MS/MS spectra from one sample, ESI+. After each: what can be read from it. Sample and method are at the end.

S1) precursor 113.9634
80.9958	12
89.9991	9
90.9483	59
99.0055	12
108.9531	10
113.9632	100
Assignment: Reads as inorganic or metal-containing ion. A better scan would help confirm this. RT 8.6 min.

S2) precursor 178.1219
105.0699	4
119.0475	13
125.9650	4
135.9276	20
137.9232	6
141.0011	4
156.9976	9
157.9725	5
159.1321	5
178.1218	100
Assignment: Ion formula C11H16NO+; adduct and structure open. A better scan would help confirm this. RT 8.6 min.

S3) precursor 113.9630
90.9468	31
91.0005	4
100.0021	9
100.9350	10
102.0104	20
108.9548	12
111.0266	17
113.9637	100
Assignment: Reads as inorganic or metal-containing ion. RT 8.6 min.

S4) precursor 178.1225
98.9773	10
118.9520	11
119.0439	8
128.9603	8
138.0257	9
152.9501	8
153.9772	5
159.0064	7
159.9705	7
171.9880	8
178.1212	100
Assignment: Ion formula C11H16NO+; adduct and structure open. A better scan would help confirm this. RT 8.7 min.

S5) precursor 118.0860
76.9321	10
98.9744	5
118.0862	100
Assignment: Ion formula probably C5H12NO2+. A better scan would help confirm this. RT 8.7 min.

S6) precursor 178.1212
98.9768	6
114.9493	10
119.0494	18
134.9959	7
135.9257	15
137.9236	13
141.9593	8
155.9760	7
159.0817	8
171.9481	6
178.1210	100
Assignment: Ion formula C11H16NO+; adduct and structure open. A better scan would help confirm this. RT 8.7 min.

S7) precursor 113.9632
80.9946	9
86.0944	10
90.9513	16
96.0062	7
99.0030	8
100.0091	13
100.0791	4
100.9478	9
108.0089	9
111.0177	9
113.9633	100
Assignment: Reads as inorganic or metal-containing ion. A better scan would help confirm this. RT 8.8 min.

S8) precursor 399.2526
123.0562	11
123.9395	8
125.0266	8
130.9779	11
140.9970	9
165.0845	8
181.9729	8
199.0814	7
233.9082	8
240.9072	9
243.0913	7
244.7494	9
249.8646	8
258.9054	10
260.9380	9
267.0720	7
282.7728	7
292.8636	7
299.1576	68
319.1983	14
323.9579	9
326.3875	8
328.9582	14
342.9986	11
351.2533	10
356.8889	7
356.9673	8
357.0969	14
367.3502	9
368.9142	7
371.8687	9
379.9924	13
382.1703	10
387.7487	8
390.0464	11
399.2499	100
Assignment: Ion formula probably C18H40O7P+. A better scan would help confirm this. Much of the strong signal is not assigned to this ion. RT 8.8 min.

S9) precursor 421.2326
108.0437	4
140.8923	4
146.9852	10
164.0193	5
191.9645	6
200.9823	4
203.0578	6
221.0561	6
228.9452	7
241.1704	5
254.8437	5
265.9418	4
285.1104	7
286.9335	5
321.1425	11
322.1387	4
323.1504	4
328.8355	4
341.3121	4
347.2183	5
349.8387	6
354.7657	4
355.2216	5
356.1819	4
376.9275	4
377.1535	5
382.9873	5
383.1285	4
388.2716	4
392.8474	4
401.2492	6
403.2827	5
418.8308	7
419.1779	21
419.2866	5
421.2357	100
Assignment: Ion formula probably C18H39NaO7P+. RT 8.8 min.

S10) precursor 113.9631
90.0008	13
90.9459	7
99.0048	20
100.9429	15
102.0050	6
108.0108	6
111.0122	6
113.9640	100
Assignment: Reads as iron adduct ion (FeC2H4NO+). A better scan would help confirm this. RT 8.9 min.

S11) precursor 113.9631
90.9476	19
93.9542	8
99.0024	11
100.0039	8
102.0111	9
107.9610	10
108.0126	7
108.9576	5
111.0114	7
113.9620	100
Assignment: Reads as iron adduct ion (FeC2H4NO+). A better scan would help confirm this. RT 9.0 min.

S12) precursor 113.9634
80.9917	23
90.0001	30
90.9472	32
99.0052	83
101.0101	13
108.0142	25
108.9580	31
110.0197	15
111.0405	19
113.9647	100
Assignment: Reads as iron adduct ion (FeC2H4NO+). A better scan would help confirm this. RT 9.0 min.

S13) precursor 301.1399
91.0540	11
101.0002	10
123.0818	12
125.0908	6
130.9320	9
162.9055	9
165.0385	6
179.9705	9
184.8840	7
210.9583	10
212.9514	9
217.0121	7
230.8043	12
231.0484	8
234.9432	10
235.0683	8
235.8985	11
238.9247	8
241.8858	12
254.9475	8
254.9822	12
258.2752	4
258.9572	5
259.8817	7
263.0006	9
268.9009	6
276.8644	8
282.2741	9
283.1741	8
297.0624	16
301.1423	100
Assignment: Ion formula probably C16H22NaO4+. This ion alone may not settle the call. RT 9.0 min.

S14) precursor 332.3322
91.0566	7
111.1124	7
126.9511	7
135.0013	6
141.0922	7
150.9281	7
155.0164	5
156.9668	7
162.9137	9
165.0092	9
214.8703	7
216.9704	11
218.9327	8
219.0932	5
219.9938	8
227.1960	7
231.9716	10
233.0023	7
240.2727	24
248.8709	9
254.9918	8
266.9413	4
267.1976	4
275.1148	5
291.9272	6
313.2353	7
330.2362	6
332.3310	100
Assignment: Ion formula probably C23H42N+. RT 9.1 min.

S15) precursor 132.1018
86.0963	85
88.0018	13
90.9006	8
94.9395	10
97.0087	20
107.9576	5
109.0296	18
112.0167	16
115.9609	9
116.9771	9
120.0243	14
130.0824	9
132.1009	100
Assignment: Ion formula C6H14NO2+; adduct and structure open. A better scan would help confirm this. RT 9.1 min.

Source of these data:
Mass spectrometer: maXis
Run type: blank
Project: CalTech murine model autism study
